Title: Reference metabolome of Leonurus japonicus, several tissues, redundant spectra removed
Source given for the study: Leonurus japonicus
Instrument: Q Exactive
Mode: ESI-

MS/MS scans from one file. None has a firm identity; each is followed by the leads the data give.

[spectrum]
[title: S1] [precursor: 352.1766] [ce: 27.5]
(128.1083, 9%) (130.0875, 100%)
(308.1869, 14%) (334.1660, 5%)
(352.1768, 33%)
Tentatively CCC(C)C(NC(=O)CC1CCC(=O)C1CC=CCC(=O)O)C(=O)O or a related isomer (C18H27NO6, [M-H]-). Likely class: Carboxylic acids and derivatives.
Fragment ions: 128.1083 C7H14NO- | 130.0875 C6H12NO2- | 308.1869 C17H26NO4- | 334.1660 C18H24NO5- | 352.1768 C18H26NO6- precursor
Ranked candidates for C18H27NO6 [M-H]-: CCC(C)C(NC(=O)CC1CCC(=O)C1CC=CCC(=O)O)C(=O)O 37% | none of these 63%

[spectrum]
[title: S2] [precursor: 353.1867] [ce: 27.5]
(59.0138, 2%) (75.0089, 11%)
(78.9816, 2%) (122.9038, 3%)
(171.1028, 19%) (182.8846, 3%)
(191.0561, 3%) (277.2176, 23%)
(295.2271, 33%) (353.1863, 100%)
Fragments with one fitting formula: 171.1028 C9H15O3-, 75.0089 C2H3O3-, 59.0138 C2H3O2-.

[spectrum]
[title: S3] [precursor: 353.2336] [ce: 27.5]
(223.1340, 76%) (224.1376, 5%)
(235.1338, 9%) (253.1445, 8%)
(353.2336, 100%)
Ion C20H33O5-, likely [M-H]- of C20H34O5; structure open. Likely class: Fatty Acyls.
Fragment ions: 223.1340 C13H19O3- | 235.1338 C14H19O3- | 253.1445 C14H21O4- | 353.2336 C20H33O5- precursor

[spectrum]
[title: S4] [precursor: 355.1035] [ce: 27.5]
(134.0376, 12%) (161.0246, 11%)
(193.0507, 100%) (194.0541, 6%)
Likely Feruloyl Hexoside, COc1cc(C=CC(=O)OC2OC(CO)C(O)C(O)C2O)ccc1O or a close isomer (C16H20O9, [M-H]-). Likely class: Organooxygen compounds.
Fragment ions: 134.0376 C8H6O2-• | 161.0246 C9H5O3- | 193.0507 C10H9O4-

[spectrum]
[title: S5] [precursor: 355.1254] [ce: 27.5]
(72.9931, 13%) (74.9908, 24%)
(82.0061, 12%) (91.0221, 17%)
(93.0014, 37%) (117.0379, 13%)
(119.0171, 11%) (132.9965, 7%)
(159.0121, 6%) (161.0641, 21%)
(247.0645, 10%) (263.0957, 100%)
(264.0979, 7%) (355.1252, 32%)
Fragments with one fitting formula: 72.9931 C2HO3-. Formula candidates: C16H24N2O3PS-, score 0.60; C17H24ClN2O2S-, score 0.14. If right, neutral C16H25N2O3PS, [M-H]-.

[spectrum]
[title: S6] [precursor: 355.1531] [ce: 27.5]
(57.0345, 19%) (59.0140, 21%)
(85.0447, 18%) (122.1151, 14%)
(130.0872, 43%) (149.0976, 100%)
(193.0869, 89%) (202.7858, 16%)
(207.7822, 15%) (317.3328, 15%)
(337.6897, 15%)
Fragments with one fitting formula: 149.0976 C10H13O-, 130.0872 C6H12NO2-, 59.0140 C2H3O2-, 57.0345 C3H5O-.

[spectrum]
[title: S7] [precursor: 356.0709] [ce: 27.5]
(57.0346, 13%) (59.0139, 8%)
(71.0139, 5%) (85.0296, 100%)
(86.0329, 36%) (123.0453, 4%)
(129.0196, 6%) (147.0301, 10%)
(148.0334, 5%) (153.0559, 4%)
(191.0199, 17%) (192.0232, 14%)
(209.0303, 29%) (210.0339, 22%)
Fragments with one fitting formula: 147.0301 C5H7O5-, 129.0196 C5H5O4-, 85.0296 C4H5O2-, 71.0139 C3H3O2-, 59.0139 C2H3O2-, 57.0346 C3H5O-.

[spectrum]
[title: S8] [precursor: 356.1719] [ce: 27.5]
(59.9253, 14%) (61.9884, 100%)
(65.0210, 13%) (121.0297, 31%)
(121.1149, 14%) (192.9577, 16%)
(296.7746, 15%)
Formula candidates: C17H26NO7-, score 0.47.

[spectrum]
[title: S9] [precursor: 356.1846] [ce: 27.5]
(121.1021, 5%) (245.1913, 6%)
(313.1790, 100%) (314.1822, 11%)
Precursor loses HNCO to 313.1790. Formula candidates: C14H31NO7P-, score 0.66. Assuming C14H31NO7P-: main product ions: 313.1790 C13H30O6P-, 121.1021 C9H13-.

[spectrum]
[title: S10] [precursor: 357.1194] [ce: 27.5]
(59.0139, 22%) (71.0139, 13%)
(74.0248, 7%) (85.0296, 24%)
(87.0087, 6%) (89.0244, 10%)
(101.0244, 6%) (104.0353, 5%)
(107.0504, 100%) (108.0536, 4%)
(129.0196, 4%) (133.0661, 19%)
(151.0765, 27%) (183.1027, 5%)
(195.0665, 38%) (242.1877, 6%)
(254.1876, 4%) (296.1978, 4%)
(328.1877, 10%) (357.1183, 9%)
Tentatively 10-Deoxygeniposidic acid, CC1=CCC2C(C(=O)O)=COC(OC3OC(CO)C(O)C(O)C3O)C12 or a related isomer (C16H22O9, [M-H]-).
Fragment ions: 59.0139 C2H3O2- | 71.0139 C3H3O2- | 85.0296 C4H5O2- | 87.0087 C3H3O3- | 89.0244 C3H5O3- | 101.0244 C4H5O3- | 107.0504 C7H7O- | 129.0196 C5H5O4- | 133.0661 C9H9O- | 151.0765 C9H11O2- | 183.1027 C10H15O3- | 195.0665 C10H11O4- | 357.1183 C16H21O9- precursor

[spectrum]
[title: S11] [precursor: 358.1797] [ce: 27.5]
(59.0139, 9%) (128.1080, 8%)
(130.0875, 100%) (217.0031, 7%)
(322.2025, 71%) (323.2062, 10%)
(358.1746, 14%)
Precursor loses HCl to 322.2025. Fragments with one fitting formula: 130.0875 C6H12NO2-, 128.1080 C7H14NO-, 59.0139 C2H3O2-. Formula candidates: C18H29ClNO4-, score 0.08.

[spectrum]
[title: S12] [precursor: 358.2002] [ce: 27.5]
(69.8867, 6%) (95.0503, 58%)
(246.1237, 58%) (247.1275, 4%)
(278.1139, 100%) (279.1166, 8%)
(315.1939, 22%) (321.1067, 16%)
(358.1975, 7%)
Precursor loses HNCO to 315.1939. Fragments with one fitting formula: 95.0503 C6H7O-.

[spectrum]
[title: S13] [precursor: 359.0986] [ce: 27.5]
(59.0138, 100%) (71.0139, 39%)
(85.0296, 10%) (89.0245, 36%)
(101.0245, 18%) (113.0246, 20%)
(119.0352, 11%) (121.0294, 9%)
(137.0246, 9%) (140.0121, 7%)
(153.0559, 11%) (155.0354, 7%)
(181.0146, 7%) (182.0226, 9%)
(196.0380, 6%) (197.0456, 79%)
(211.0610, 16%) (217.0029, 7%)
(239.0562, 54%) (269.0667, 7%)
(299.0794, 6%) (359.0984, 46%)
Tentatively COc1cc(C(=O)OCC2OC(O)C(O)C(O)C2O)cc(OC)c1O or a related isomer (C15H20O10, [M-H]-). Likely class: Tannins.
Fragment ions: 59.0138 C2H3O2- | 71.0139 C3H3O2- | 85.0296 C4H5O2- | 89.0245 C3H5O3- | 101.0245 C4H5O3- | 113.0246 C5H5O3- | 119.0352 C4H7O4- | 121.0294 C7H5O2- | 137.0246 C7H5O3- | 153.0559 C8H9O3- | 155.0354 C7H7O4- | 181.0146 C8H5O5- | 197.0456 C9H9O5- | 211.0610 C10H11O5- | 239.0562 C11H11O6- | 269.0667 C12H13O7- | 359.0984 C15H19O10- precursor
Ranked candidates for C15H20O10 [M-H]-: COc1cc(C(=O)OCC2OC(O)C(O)C(O)C2O)cc(OC)c1O 64% | none of these 36%

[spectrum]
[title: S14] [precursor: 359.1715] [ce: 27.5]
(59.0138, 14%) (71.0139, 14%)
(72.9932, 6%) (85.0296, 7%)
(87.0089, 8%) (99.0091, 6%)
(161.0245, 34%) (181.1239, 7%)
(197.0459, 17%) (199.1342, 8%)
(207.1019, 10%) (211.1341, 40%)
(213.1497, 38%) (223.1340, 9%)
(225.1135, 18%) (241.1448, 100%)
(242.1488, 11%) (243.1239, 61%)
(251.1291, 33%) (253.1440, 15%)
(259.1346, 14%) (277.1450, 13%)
Ion C17H27O8-, likely [M-H]- of C17H28O8; structure open.
Fragment ions: 59.0138 C2H3O2- | 71.0139 C3H3O2- | 72.9932 C2HO3- | 85.0296 C4H5O2- | 87.0089 C3H3O3- | 99.0091 C4H3O3- | 161.0245 C9H5O3- | 181.1239 C11H17O2- | 197.0459 C9H9O5- | 199.1342 C11H19O3- | 211.1341 C12H19O3- | 213.1497 C12H21O3- | 223.1340 C13H19O3- | 225.1135 C12H17O4- | 241.1448 C13H21O4- | 243.1239 C12H19O5- | 251.1291 C14H19O4- | 253.1440 C14H21O4- | 259.1346 C16H19O3- | 277.1450 C16H21O4-

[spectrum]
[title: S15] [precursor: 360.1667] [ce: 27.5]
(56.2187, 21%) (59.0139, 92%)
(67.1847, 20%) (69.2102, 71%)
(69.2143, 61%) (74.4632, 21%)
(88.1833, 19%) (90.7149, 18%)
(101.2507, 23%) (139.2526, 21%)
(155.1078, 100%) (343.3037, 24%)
Tentative composition C16H26NO8-. Some main peaks are unassigned, so the spectrum may be mixed.

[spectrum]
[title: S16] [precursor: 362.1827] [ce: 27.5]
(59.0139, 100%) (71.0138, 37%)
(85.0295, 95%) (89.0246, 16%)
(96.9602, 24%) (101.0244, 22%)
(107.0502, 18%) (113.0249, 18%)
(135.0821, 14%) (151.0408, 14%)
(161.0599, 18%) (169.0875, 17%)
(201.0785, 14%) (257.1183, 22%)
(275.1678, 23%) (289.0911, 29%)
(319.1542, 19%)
Formula candidates: C16H28NO8-, score 0.51. Assuming C16H28NO8-: assigned ions: 169.0875 C9H13O3-, 151.0408 C8H7O3-, 135.0821 C9H11O-, 113.0249 C5H5O3-, 107.0502 C7H7O-, 101.0244 C4H5O3-, 89.0246 C3H5O3-, 85.0295 C4H5O2-, 71.0138 C3H3O2-, 59.0139 C2H3O2-.

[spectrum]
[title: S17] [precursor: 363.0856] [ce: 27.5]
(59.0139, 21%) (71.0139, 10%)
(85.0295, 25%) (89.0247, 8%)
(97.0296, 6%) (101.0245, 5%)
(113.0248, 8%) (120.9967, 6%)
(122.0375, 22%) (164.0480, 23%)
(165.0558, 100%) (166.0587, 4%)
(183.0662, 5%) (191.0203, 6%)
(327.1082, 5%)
Ion C15H20ClO8-, likely [M+Cl]- of C15H20O8; structure open.
Fragment ions: 59.0139 C2H3O2- | 71.0139 C3H3O2- | 85.0295 C4H5O2- | 89.0247 C3H5O3- | 97.0296 C5H5O2- | 101.0245 C4H5O3- | 113.0248 C5H5O3- | 122.0375 C7H6O2-• | 164.0480 C9H8O3-• | 165.0558 C9H9O3- | 183.0662 C9H11O4- | 191.0203 C6H7O7- | 327.1082 C15H19O8-
Ranked candidates for C15H20O8 [M+Cl]-: Paeonoside, COc1ccc(C(C)=O)c(OC2OC(CO)C(O)C(O)C2O)c1 14% | none of these 86%

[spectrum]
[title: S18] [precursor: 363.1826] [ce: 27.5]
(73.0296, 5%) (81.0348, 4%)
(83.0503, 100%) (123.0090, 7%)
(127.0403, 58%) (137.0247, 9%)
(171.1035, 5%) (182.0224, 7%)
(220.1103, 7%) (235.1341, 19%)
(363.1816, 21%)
Fragments with one fitting formula: 127.0403 C6H7O3-, 83.0503 C5H7O-. Formula candidates: C20H27O6-, score 0.47.

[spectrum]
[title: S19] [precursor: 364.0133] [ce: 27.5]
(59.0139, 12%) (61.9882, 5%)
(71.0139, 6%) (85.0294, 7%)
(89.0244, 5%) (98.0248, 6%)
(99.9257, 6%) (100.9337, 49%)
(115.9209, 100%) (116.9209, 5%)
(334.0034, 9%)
Fragments with one fitting formula: 98.0248 C4H4NO2-, 89.0244 C3H5O3-, 85.0294 C4H5O2-, 71.0139 C3H3O2-, 59.0139 C2H3O2-.

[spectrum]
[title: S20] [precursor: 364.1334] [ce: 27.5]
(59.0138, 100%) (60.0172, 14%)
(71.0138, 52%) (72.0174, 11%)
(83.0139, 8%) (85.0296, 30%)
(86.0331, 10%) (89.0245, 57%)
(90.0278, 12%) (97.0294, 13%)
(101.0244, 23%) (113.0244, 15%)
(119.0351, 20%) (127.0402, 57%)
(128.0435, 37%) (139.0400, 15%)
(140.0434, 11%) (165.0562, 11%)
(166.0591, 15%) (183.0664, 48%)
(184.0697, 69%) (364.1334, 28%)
Precursor loses C6H12O6 to 184.0697. Fragments with one fitting formula: 139.0400 C7H7O3-, 127.0402 C6H7O3-, 119.0351 C4H7O4-, 113.0244 C5H5O3-, 101.0244 C4H5O3-, 97.0294 C5H5O2-, 89.0245 C3H5O3-, 85.0296 C4H5O2-, 83.0139 C4H3O2-, 71.0138 C3H3O2-, 59.0138 C2H3O2-.

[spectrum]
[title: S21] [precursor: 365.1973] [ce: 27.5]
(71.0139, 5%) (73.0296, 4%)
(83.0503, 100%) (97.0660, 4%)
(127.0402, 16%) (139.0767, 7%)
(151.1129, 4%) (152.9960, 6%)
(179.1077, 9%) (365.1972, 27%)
Ion C20H29O6-, likely [M-H]- of C20H30O6; structure open.
Fragment ions: 71.0139 C3H3O2- | 73.0296 C3H5O2- | 83.0503 C5H7O- | 97.0660 C6H9O- | 127.0402 C6H7O3- | 139.0767 C8H11O2- | 151.1129 C10H15O- | 179.1077 C11H15O2- | 365.1972 C20H29O6- precursor
Ranked candidates for C20H30O6 [M-H]-: CCC(=O)C1OC(O)(CCC2=CC(=O)OC2O)C2(C)CCCC(C)(C)C12 10% | none of these 90%

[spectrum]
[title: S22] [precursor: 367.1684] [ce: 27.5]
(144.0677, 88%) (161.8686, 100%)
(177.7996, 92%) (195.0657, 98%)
Tentative composition C20H28ClO4-. Some main peaks are unassigned, so the spectrum may be mixed.
